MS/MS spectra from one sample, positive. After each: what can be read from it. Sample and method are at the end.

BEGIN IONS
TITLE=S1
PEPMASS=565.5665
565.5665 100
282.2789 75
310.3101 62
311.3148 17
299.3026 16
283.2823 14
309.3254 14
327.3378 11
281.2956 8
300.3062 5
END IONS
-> Likely N-[2-(hexadecanoylamino)ethyl]octadecanamide, CCCCCCCCCCCCCCCCCC(=O)NCCNC(=O)CCCCCCCCCCCCCCC or a close isomer (C36H72N2O2, [M+H]+). Estimated probability 0.73. RT = 13.1 min.
Assigned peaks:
281.2956 = C18H37N2+
282.2789 = C18H36NO+
299.3026 = C18H39N2O+
309.3254 = C20H41N2+
310.3101 = C20H40NO+
327.3378 = C20H43N2O+
565.5665 = C36H73N2O2+ precursor
Structure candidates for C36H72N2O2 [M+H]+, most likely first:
N-[2-(hexadecanoylamino)ethyl]octadecanamide, CCCCCCCCCCCCCCCCCC(=O)NCCNC(=O)CCCCCCCCCCCCCCC, p=73%
something else, p=27%

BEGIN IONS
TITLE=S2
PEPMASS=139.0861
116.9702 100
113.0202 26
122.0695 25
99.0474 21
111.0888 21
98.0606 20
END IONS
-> Ion formula probably C7H11N2O+. A better scan would help confirm this. RT = 13.1 min

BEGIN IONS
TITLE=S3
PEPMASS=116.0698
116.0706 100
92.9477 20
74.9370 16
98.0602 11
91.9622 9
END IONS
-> Ion formula probably C5H10NO2+. A better scan would help confirm this. RT = 13.2 min

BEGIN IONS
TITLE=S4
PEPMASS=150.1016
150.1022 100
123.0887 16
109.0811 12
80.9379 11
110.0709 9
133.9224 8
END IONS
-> Ion formula probably C8H12N3+. A better scan would help confirm this. RT = 13.3 min

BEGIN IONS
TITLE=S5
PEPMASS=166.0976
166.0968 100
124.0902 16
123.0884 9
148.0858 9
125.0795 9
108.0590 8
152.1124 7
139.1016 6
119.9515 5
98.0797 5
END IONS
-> Composition C8H12N3O+; not identified further. A better scan would help confirm this. RT = 13.4 min

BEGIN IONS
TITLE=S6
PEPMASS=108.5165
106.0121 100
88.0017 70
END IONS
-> Likely inorganic or metal-containing ion. A better scan would help confirm this. Estimated probability 0.71. RT = 13.4 min

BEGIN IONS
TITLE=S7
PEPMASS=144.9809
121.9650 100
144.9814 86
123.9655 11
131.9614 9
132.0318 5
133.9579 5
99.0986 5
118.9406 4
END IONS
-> Likely inorganic or metal-containing ion. Estimated probability 0.80. RT = 13.4 min

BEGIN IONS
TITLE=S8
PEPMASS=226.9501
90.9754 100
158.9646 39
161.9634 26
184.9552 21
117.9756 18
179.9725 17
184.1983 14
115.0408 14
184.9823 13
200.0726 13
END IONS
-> Likely inorganic or metal-containing ion. A better scan would help confirm this. Estimated probability 0.76. RT = 13.6 min

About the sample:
Organism: Citrus sinensis
Mass spectrometer: maXis 4G
Preparation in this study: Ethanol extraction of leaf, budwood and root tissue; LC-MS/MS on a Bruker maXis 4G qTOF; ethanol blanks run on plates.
Strain: Temple scion
Material: Budwood
Setting: orchard grove
Disease rating: 3
Extract: ethanol
Genotype: rootstock Cleopatra Mandarin
Data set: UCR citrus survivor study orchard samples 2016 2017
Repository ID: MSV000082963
